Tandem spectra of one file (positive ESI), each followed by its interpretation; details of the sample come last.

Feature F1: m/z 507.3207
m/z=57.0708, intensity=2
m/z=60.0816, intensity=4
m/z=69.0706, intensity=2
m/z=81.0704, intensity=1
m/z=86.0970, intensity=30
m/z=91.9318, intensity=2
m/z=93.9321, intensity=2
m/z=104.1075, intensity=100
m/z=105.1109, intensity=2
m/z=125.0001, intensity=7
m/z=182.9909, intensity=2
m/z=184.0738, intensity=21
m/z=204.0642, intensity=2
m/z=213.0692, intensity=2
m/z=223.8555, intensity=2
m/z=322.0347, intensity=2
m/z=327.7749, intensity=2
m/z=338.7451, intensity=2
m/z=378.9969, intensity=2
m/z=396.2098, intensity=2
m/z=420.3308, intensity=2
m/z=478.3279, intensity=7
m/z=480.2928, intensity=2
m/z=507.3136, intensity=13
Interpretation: Fragments with one fitting formula: 104.1075 C5H14NO+, 86.0970 C5H12N+. Often a marker: 104.1075 (choline); isomers are possible. Candidate ion formulas, none certain: C31H43N2O4+ (65% of fragment height). Eluted at 230 s.

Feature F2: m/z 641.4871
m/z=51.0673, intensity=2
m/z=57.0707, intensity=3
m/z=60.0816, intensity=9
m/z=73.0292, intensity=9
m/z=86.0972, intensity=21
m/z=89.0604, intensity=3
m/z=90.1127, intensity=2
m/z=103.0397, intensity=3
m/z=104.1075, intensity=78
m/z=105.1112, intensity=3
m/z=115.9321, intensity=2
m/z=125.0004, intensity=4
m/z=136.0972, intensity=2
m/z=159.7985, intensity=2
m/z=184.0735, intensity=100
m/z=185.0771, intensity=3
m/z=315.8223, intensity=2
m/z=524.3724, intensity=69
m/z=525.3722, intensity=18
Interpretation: Fragments with one fitting formula: 104.1075 C5H14NO+, 86.0972 C5H12N+, 73.0292 C3H5O2+, 60.0816 C3H10N+. Often a marker: 104.1075 (choline); isomers are possible. Candidate ion formulas, none certain: C39H65N2O5+ (79% of fragment height). Eluted at 294 s.

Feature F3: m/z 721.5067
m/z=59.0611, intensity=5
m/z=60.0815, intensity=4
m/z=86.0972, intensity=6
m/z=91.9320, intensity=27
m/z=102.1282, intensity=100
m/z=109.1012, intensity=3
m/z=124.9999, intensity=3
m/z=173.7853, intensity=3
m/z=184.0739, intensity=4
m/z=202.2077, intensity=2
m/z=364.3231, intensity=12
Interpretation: Fragments with one fitting formula: 102.1282 C6H16N+, 86.0972 C5H12N+, 59.0611 C2H7N2+. Eluted at 400 s.

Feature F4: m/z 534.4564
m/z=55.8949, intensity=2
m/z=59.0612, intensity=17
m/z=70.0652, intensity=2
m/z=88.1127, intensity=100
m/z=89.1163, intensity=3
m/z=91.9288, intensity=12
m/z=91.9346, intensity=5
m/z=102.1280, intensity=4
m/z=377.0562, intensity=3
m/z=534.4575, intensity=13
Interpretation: Fragments with one fitting formula: 88.1127 C5H14N+, 59.0612 C2H7N2+. Eluted at 455 s.

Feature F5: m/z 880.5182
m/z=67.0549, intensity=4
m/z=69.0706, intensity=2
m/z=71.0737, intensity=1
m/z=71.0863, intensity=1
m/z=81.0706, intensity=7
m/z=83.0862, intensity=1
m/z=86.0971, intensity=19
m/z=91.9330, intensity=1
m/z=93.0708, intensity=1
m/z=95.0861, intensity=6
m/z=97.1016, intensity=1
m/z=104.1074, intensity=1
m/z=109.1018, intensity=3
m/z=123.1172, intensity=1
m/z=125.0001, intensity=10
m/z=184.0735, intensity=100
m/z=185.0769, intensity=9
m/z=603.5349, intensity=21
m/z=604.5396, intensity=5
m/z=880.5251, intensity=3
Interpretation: Fragments with one fitting formula: 95.0861 C7H11+, 86.0971 C5H12N+, 81.0706 C6H9+. Eluted at 732 s.

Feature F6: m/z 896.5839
m/z=85.0292, intensity=2
m/z=86.0971, intensity=23, assignment=C5H12N+
m/z=87.1003, intensity=1
m/z=95.0861, intensity=1
m/z=97.0288, intensity=1
m/z=104.1076, intensity=1
m/z=125.0002, intensity=13, assignment=C2H6O4P+
m/z=146.9823, intensity=1
m/z=184.0736, intensity=100
m/z=185.0769, intensity=13
m/z=186.0775, intensity=7
m/z=187.0807, intensity=1
m/z=280.2630, intensity=1
m/z=283.2642, intensity=2
m/z=316.2408, intensity=1
m/z=334.2513, intensity=5
m/z=572.4788, intensity=6, assignment=C33H67NO4P+
m/z=837.6115, intensity=8
m/z=838.6169, intensity=5
m/z=896.5933, intensity=12, assignment=precursor
Interpretation: Likely the lipid PC 44:11;O (C52H82NO9P, [M+H]+). A better scan would help confirm this. (p = 0.75). Eluted at 762 s.

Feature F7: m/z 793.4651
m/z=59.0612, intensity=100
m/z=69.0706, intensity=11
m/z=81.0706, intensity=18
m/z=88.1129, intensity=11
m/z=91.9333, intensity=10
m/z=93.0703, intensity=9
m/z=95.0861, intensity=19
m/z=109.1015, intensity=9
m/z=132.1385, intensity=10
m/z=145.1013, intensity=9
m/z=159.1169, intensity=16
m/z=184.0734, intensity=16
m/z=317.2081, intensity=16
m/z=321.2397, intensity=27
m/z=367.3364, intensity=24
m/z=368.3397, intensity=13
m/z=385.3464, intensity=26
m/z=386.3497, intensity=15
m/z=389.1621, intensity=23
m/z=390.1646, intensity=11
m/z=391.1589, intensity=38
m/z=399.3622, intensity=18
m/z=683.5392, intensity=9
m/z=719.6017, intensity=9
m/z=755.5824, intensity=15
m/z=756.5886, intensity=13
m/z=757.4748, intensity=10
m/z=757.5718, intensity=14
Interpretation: Fragments with one fitting formula: 132.1385 C7H18NO+, 109.1015 C8H13+, 95.0861 C7H11+, 93.0703 C7H9+, 88.1129 C5H14N+, 81.0706 C6H9+, 69.0706 C5H9+, 59.0612 C2H7N2+. Eluted at 905 s.

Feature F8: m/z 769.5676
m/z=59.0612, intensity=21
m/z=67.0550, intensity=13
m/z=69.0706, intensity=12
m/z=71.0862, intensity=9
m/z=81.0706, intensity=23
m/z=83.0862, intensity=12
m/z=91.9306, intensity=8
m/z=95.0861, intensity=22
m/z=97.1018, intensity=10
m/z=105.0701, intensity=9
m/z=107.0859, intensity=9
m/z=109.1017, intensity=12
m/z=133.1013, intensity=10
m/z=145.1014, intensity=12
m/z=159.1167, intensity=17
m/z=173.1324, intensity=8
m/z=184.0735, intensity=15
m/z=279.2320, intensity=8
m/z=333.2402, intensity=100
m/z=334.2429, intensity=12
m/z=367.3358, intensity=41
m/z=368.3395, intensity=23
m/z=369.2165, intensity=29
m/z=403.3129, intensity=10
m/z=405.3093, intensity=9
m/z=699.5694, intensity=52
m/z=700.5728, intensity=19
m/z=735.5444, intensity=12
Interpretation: Fragments with one fitting formula: 109.1017 C8H13+, 107.0859 C8H11+, 97.1018 C7H13+, 95.0861 C7H11+, 83.0862 C6H11+, 81.0706 C6H9+, 71.0862 C5H11+, 69.0706 C5H9+, 67.0550 C5H7+, 59.0612 C2H7N2+. Eluted at 919 s.

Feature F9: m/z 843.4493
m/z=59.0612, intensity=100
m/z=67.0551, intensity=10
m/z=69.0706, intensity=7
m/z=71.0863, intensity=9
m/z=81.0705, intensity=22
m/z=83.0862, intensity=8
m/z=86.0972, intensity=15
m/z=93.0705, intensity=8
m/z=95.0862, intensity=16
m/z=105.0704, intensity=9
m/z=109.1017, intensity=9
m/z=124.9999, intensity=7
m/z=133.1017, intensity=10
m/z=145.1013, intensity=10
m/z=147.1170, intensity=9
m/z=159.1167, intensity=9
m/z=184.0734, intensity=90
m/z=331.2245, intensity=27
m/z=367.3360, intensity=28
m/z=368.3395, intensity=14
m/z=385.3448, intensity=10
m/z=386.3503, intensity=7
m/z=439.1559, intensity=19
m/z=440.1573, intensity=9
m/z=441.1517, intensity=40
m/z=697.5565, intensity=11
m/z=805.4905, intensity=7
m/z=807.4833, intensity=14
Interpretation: Fragments with one fitting formula: 133.1017 C10H13+, 109.1017 C8H13+, 105.0704 C8H9+, 95.0862 C7H11+, 93.0705 C7H9+, 86.0972 C5H12N+, 83.0862 C6H11+, 81.0705 C6H9+, 71.0863 C5H11+, 69.0706 C5H9+, 67.0551 C5H7+, 59.0612 C2H7N2+. Eluted at 922 s.

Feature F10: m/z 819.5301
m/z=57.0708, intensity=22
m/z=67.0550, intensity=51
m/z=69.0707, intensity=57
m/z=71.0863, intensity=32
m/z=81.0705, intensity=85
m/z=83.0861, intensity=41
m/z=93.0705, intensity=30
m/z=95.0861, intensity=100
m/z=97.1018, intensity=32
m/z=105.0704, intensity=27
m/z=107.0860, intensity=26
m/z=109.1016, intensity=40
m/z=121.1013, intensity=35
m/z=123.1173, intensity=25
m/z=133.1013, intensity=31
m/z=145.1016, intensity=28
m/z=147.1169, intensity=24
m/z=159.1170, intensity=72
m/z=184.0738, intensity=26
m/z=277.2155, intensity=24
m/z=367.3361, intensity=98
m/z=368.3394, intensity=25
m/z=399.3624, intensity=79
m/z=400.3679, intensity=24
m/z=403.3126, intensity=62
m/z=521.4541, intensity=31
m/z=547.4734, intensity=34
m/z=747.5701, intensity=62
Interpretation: Fragments with one fitting formula: 123.1173 C9H15+, 109.1016 C8H13+, 107.0860 C8H11+, 105.0704 C8H9+, 97.1018 C7H13+, 95.0861 C7H11+, 93.0705 C7H9+, 83.0861 C6H11+, 81.0705 C6H9+, 71.0863 C5H11+, 69.0707 C5H9+, 67.0550 C5H7+, 57.0708 C4H9+. Eluted at 942 s.

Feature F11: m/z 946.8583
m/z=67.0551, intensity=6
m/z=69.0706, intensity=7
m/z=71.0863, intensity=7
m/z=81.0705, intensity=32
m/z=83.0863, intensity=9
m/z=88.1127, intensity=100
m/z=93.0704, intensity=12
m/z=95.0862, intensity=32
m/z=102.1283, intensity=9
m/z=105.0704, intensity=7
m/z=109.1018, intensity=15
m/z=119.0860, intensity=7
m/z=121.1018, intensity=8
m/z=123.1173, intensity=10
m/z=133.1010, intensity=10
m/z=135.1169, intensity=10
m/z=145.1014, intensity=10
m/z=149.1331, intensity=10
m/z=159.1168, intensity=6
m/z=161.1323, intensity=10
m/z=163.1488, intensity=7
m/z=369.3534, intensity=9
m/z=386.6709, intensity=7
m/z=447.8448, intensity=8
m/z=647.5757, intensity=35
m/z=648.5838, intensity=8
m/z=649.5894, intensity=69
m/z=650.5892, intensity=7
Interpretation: Fragments with one fitting formula: 163.1488 C12H19+, 149.1331 C11H17+, 123.1173 C9H15+, 121.1018 C9H13+, 119.0860 C9H11+, 109.1018 C8H13+, 105.0704 C8H9+, 102.1283 C6H16N+, 95.0862 C7H11+, 93.0704 C7H9+, 88.1127 C5H14N+, 83.0863 C6H11+, 81.0705 C6H9+, 71.0863 C5H11+, 69.0706 C5H9+, 67.0551 C5H7+. Eluted at 1056 s.

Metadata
Sample origin: Homo sapiens
Mass spectrometer: Q-Exactive
Preparation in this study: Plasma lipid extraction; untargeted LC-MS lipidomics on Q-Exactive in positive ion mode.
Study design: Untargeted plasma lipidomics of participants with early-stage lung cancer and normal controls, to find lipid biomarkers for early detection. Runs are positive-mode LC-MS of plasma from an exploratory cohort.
Clinical group: normal control
Method: positive mode LC-MS, Q-Exactive
Material: plasma
Title: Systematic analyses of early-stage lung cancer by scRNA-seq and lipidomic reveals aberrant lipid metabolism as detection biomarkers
